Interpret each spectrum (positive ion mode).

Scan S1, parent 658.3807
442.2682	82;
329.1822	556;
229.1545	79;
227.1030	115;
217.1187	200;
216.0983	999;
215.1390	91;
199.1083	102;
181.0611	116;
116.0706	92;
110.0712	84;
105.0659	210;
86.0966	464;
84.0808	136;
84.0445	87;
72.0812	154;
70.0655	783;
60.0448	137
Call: Fragments with one fitting formula: 116.0706 C5H10NO2+, 110.0712 C5H8N3+, 105.0659 C3H9N2O2+, 86.0966 C5H12N+, 84.0808 C5H10N+, 84.0445 C4H6NO+, 72.0812 C4H10N+, 70.0655 C4H8N+, 60.0448 C2H6NO+. Possible markers: 86.0966 (leucine or isoleucine immonium), 70.0655 (proline immonium). It comes off at 135 s.

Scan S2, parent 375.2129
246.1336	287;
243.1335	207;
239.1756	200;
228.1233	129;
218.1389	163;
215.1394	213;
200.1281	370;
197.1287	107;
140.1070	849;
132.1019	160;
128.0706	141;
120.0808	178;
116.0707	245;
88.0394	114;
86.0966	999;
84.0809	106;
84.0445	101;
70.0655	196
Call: Fragments with one fitting formula: 120.0808 C8H10N+, 116.0707 C5H10NO2+, 88.0394 C3H6NO2+, 86.0966 C5H12N+, 84.0809 C5H10N+, 84.0445 C4H6NO+, 70.0655 C4H8N+. Possible markers: 120.0808 (phenylalanine immonium), 86.0966 (leucine or isoleucine immonium), 70.0655 (proline immonium). Tentative formulas, best first: C17H31N2O7+ (97% of fragment height). It comes off at 140 s.

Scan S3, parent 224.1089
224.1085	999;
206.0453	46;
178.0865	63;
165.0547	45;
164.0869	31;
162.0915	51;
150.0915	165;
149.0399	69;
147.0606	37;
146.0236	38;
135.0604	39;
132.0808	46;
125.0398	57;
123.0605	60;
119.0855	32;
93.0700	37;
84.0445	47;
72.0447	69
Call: Mass differences fit C2H4O2 to 164.0869. Fragments with one fitting formula: 132.0808 C9H10N+, 119.0855 C9H11+, 93.0700 C7H9+, 84.0445 C4H6NO+, 72.0447 C3H6NO+. Possible markers: 84.0445 (glutamate or glutamine fragment). Tentative formulas, best first: C12H15FNO2+ (86% of fragment height). It comes off at 140 s.

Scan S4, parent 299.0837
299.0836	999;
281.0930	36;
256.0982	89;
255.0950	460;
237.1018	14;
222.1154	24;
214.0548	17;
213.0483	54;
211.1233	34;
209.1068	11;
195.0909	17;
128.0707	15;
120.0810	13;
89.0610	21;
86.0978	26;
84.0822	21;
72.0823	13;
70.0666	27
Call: Mass differences fit CO2 to 255.0950. Tentative formulas, best first: C16H15N2O2S+ (62% of fragment height). It comes off at 141 s.

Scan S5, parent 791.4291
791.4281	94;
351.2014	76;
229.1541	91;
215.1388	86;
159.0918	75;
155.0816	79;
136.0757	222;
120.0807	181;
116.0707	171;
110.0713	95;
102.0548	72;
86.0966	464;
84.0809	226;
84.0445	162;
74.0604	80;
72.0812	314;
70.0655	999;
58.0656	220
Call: C35H60N8NaO11+; most likely C35H60N8O11 as [M+Na]+. No structure assigned. Another ion of the same compound would help confirm this. (p = 0.86). It comes off at 143 s.
Assigned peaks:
- 791.4281 precursor
- 229.1541 C11H21N2O3+
- 215.1388 C10H19N2O3+
- 159.0918 C10H11N2+
- 155.0816 C7H11N2O2+
- 136.0757 C8H10NO+
- 120.0807 C8H10N+
- 116.0707 C5H10NO2+
- 110.0713 C5H8N3+
- 102.0548 C4H8NO2+
- 86.0966 C5H12N+
- 84.0809 C5H10N+
- 84.0445 C4H6NO+
- 74.0604 C3H8NO+
- 72.0812 C4H10N+
- 70.0655 C4H8N+
- 58.0656 C3H8N+

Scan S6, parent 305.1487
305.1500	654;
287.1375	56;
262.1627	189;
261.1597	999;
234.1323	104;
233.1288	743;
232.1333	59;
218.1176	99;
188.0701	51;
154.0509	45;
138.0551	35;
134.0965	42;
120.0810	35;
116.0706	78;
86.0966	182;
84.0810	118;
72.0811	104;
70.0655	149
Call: Tentative composition C16H21N2O4+. The call may need more than this one scan. (p = 0.51). It comes off at 143 s.
Assigned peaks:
- 305.1500 precursor
- 287.1375 C16H19N2O3+ (loss of H2O)
- 261.1597 C15H21N2O2+ (loss of CO2)
- 233.1288 C13H17N2O2+ (loss of C3H4O2)
- 232.1333 C14H18NO2+ (loss of C2H3NO2)
- 218.1176 C13H16NO2+ (loss of C3H5NO2)
- 188.0701 C11H10NO2+
- 154.0509 C7H8NO3+
- 134.0965 C9H12N+
- 116.0706 C5H10NO2+
- 86.0966 C5H12N+
- 84.0810 C5H10N+
- 72.0811 C4H10N+
- 70.0655 C4H8N+

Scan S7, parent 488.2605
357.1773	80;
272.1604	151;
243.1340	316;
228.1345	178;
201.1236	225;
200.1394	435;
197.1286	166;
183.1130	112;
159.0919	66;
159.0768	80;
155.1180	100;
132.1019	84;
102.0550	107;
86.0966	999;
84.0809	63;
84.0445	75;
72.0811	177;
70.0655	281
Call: Fragments with one fitting formula: 159.0919 C10H11N2+, 102.0550 C4H8NO2+, 86.0966 C5H12N+, 84.0809 C5H10N+, 84.0445 C4H6NO+, 72.0811 C4H10N+, 70.0655 C4H8N+. Possible markers: 86.0966 (leucine or isoleucine immonium), 70.0655 (proline immonium). Tentative formulas, best first: C22H38N3O9+ (100% of fragment height). It comes off at 144 s.

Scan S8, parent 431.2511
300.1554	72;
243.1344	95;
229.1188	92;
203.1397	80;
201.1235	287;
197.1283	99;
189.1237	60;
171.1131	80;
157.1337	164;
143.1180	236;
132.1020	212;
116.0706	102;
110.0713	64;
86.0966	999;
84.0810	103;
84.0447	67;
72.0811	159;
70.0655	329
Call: C19H35N4O7+; most likely C19H34N4O7 as [M+H]+. No structure assigned. (p = 0.90). It comes off at 144 s.
Assigned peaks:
- 300.1554 C13H22N3O5+
- 243.1344 C11H19N2O4+
- 229.1188 C10H17N2O4+
- 203.1397 C9H19N2O3+
- 201.1235 C9H17N2O3+
- 197.1283 C10H17N2O2+
- 189.1237 C8H17N2O3+
- 171.1131 C8H15N2O2+
- 157.1337 C8H17N2O+
- 143.1180 C7H15N2O+
- 132.1020 C6H14NO2+
- 116.0706 C5H10NO2+
- 110.0713 C5H8N3+
- 86.0966 C5H12N+
- 84.0810 C5H10N+
- 84.0447 C4H6NO+
- 72.0811 C4H10N+
- 70.0655 C4H8N+

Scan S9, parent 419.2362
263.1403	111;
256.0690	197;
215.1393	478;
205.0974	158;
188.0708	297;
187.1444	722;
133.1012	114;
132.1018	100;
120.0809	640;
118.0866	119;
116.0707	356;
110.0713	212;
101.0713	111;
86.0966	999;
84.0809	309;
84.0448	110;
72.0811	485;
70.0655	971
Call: Fragments with one fitting formula: 133.1012 C10H13+, 120.0809 C8H10N+, 118.0866 C5H12NO2+, 116.0707 C5H10NO2+, 101.0713 C4H9N2O+, 86.0966 C5H12N+, 84.0809 C5H10N+, 84.0448 C4H6NO+, 72.0811 C4H10N+, 70.0655 C4H8N+. Possible markers: 120.0809 (phenylalanine immonium), 86.0966 (leucine or isoleucine immonium), 84.0809 (lysine or pipecolate immonium). Tentative formulas, best first: C23H35N2O3S+ (91% of fragment height). It comes off at 147 s.

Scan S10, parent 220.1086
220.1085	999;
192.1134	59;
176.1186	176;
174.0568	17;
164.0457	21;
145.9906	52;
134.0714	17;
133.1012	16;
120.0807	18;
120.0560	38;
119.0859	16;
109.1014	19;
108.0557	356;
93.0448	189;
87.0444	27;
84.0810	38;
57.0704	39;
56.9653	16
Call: Tentative composition C11H14N3O2+. Possibly formed in the source. (p = 0.54). It comes off at 147 s.
Assigned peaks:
- 220.1085 precursor
- 192.1134 C10H14N3O+ (loss of CO)
- 176.1186 C10H14N3+ (loss of CO2)
- 164.0457 C7H6N3O2+ (loss of C4H8)
- 134.0714 C7H8N3+ (loss of C4H6O2)
- 133.1012 C10H13+ (loss of CHN3O2)
- 120.0807 C8H10N+
- 120.0560 C6H6N3+
- 119.0859 C9H11+
- 109.1014 C8H13+
- 108.0557 C5H6N3+
- 93.0448 C5H5N2+
- 87.0444 C4H7O2+
- 84.0810 C5H10N+
- 57.0704 C4H9+

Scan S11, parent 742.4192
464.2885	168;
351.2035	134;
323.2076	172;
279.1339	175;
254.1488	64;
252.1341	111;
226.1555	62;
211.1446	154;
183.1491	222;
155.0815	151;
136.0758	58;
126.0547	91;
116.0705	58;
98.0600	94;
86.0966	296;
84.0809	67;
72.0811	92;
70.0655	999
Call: Fragments with one fitting formula: 116.0705 C5H10NO2+, 86.0966 C5H12N+, 84.0809 C5H10N+, 72.0811 C4H10N+, 70.0655 C4H8N+. Possible markers: 86.0966 (leucine or isoleucine immonium), 70.0655 (proline immonium). It comes off at 147 s.

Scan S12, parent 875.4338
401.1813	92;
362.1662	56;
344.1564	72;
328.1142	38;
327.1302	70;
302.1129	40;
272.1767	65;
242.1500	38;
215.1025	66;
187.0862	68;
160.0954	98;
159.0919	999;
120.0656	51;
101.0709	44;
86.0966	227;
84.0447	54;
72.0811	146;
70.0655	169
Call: Fragments with one fitting formula: 159.0919 C10H11N2+, 120.0656 C4H10NO3+, 86.0966 C5H12N+, 84.0447 C4H6NO+, 72.0811 C4H10N+, 70.0655 C4H8N+. Possible markers: 159.0919 (tryptophan immonium), 86.0966 (leucine or isoleucine immonium), 70.0655 (proline immonium). It comes off at 148 s.

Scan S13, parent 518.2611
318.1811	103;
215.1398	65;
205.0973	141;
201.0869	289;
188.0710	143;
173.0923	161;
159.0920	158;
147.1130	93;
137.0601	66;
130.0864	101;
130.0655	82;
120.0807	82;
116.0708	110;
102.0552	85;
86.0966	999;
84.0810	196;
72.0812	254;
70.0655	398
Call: Tentative composition C24H40NO11+. The call may need more than this one scan. (p = 0.57). It comes off at 154 s.
Assigned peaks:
- 318.1811 C19H26O4+•
- 188.0710 C11H10NO2+
- 137.0601 C8H9O2+

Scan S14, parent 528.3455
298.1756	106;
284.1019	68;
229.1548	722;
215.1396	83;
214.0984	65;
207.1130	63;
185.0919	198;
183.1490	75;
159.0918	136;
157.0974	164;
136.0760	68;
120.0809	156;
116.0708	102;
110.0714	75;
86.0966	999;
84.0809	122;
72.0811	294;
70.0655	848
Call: Fragments with one fitting formula: 159.0918 C10H11N2+, 136.0760 C8H10NO+, 120.0809 C8H10N+, 116.0708 C5H10NO2+, 86.0966 C5H12N+, 84.0809 C5H10N+, 72.0811 C4H10N+, 70.0655 C4H8N+. Possible markers: 120.0809 (phenylalanine immonium), 86.0966 (leucine or isoleucine immonium), 70.0655 (proline immonium). It comes off at 154 s.

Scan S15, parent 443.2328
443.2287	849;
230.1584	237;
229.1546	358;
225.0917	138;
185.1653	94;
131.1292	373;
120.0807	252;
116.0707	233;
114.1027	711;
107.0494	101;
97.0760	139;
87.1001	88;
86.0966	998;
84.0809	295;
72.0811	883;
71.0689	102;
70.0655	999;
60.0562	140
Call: Fragments with one fitting formula: 131.1292 C5H15N4+, 120.0807 C8H10N+, 116.0707 C5H10NO2+, 107.0494 C7H7O+, 97.0760 C5H9N2+, 86.0966 C5H12N+, 84.0809 C5H10N+, 72.0811 C4H10N+, 70.0655 C4H8N+. Possible markers: 120.0807 (phenylalanine immonium), 86.0966 (leucine or isoleucine immonium), 84.0809 (lysine or pipecolate immonium). It comes off at 156 s.

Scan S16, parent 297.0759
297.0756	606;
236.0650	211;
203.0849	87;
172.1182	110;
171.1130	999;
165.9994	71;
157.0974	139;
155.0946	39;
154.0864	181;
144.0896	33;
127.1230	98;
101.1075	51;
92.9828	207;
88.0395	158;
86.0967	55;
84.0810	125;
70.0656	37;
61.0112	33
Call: Fragments with one fitting formula: 127.1230 C7H15N2+, 101.1075 C5H13N2+, 88.0395 C3H6NO2+, 86.0967 C5H12N+, 84.0810 C5H10N+. It comes off at 157 s.

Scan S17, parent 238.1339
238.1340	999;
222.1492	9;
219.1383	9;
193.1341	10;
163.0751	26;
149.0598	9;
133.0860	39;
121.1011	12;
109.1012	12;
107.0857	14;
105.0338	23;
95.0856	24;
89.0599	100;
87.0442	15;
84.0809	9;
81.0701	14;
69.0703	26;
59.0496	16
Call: Fragments with one fitting formula: 121.1011 C9H13+, 109.1012 C8H13+, 107.0857 C8H11+, 95.0856 C7H11+, 84.0809 C5H10N+, 69.0703 C5H9+, 59.0496 C3H7O+. It comes off at 157 s.

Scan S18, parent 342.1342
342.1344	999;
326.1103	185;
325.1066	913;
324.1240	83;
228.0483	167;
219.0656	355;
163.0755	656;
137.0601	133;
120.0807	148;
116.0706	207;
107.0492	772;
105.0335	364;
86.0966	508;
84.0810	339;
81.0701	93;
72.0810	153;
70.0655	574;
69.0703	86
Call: Tentative composition C19H20NO5+. A better scan would help confirm this. (p = 0.88). It comes off at 161 s.
Assigned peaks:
- 342.1344 precursor
- 325.1066 C19H17O5+ (loss of NH3)
- 324.1240 C19H18NO4+ (loss of H2O)
- 219.0656 C12H11O4+
- 163.0755 C10H11O2+
- 137.0601 C8H9O2+
- 120.0807 C8H10N+
- 116.0706 C5H10NO2+
- 107.0492 C7H7O+
- 105.0335 C7H5O+
- 86.0966 C5H12N+
- 84.0810 C5H10N+
- 81.0701 C6H9+
- 72.0810 C4H10N+
- 70.0655 C4H8N+
- 69.0703 C5H9+

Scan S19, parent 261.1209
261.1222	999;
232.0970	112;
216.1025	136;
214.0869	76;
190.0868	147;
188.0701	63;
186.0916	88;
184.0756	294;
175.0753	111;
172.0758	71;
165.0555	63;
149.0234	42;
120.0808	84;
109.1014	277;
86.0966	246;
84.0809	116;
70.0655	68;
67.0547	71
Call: Fragments with one fitting formula: 120.0808 C8H10N+, 109.1014 C8H13+, 86.0966 C5H12N+, 84.0809 C5H10N+, 70.0655 C4H8N+, 67.0547 C5H7+. Possible markers: 120.0808 (phenylalanine immonium), 84.0809 (lysine or pipecolate immonium), 70.0655 (proline immonium). It comes off at 161 s.

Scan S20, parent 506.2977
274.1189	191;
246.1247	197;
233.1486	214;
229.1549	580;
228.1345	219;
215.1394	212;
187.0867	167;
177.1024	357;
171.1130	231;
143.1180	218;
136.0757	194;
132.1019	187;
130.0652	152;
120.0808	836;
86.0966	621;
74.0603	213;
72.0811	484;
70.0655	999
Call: Tentative composition C25H40N5O6+. (p = 0.70). It comes off at 164 s.
Assigned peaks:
- 274.1189 C14H16N3O3+
- 246.1247 C13H16N3O2+
- 229.1549 C11H21N2O3+
- 228.1345 C10H18N3O3+
- 215.1394 C10H19N2O3+
- 187.0867 C11H11N2O+
- 177.1024 C10H13N2O+
- 171.1130 C8H15N2O2+
- 143.1180 C7H15N2O+
- 136.0757 C8H10NO+
- 132.1019 C6H14NO2+
- 130.0652 C9H8N+
- 120.0808 C8H10N+
- 86.0966 C5H12N+
- 74.0603 C3H8NO+
- 72.0811 C4H10N+
- 70.0655 C4H8N+

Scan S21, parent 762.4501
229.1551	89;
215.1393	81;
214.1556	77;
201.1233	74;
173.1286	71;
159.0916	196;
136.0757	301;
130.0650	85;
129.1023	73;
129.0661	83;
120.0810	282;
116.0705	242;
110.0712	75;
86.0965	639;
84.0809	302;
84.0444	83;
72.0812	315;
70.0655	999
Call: Fragments with one fitting formula: 159.0916 C10H11N2+, 130.0650 C9H8N+, 120.0810 C8H10N+, 116.0705 C5H10NO2+, 110.0712 C5H8N3+, 86.0965 C5H12N+, 84.0809 C5H10N+, 84.0444 C4H6NO+, 72.0812 C4H10N+, 70.0655 C4H8N+. Possible markers: 159.0916 (tryptophan immonium), 120.0810 (phenylalanine immonium), 86.0965 (leucine or isoleucine immonium). It comes off at 165 s.

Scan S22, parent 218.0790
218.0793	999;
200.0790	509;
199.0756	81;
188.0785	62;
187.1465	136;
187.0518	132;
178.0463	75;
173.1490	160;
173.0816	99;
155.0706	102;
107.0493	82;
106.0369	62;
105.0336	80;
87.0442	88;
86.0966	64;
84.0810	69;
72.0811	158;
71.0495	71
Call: Fragments with one fitting formula: 155.0706 C8H11O3+, 87.0442 C4H7O2+, 84.0810 C5H10N+, 72.0811 C4H10N+, 71.0495 C4H7O+. It comes off at 166 s.

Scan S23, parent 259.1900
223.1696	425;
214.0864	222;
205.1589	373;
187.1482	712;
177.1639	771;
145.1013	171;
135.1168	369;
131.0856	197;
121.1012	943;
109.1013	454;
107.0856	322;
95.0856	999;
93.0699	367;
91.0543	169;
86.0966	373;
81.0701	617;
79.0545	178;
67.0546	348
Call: Mass differences fit 2 H2O to 223.1696, 3 H2O to 205.1589. Fragments with one fitting formula: 109.1013 C8H13+, 95.0856 C7H11+, 86.0966 C5H12N+, 81.0701 C6H9+, 67.0546 C5H7+. Possible markers: 86.0966 (leucine or isoleucine immonium). It comes off at 167 s.

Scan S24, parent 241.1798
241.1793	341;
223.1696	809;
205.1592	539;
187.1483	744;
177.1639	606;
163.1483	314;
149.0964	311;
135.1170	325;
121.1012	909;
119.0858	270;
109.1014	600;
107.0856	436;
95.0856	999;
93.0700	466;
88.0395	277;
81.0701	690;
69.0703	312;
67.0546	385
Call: Mass differences fit H2O to 223.1696, 2 H2O to 205.1592, 3 H2O to 187.1483, CH2O2 + H2O to 177.1639. Fragments with one fitting formula: 163.1483 C12H19+, 135.1170 C10H15+, 121.1012 C9H13+, 109.1014 C8H13+, 107.0856 C8H11+, 95.0856 C7H11+, 93.0700 C7H9+, 81.0701 C6H9+, 69.0703 C5H9+, 67.0546 C5H7+. It comes off at 167 s.

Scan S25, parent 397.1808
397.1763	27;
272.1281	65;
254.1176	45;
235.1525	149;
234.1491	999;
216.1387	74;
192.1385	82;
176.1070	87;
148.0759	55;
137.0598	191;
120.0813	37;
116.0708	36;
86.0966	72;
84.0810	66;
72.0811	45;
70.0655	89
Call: Tentative composition C19H29N2O5S+. (p = 0.81). It comes off at 168 s.
Assigned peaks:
- 397.1763 precursor
- 272.1281 C16H18NO3+
- 254.1176 C16H16NO2+
- 234.1491 C14H20NO2+
- 216.1387 C14H18NO+
- 192.1385 C12H18NO+
- 176.1070 C11H14NO+
- 148.0759 C9H10NO+
- 137.0598 C8H9O2+
- 86.0966 C5H12N+
- 84.0810 C5H10N+
- 72.0811 C4H10N+
- 70.0655 C4H8N+

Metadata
Organism or sample type: Mus musculus
Mass spectrometer: QExactive
Study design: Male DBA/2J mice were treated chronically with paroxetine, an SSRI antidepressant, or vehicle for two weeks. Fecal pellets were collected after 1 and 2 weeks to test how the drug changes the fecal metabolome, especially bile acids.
Sample metadata: time: 1 week; strain: DBA/2J; material: feces
Data set: Mouse Paroxetine administration
MassIVE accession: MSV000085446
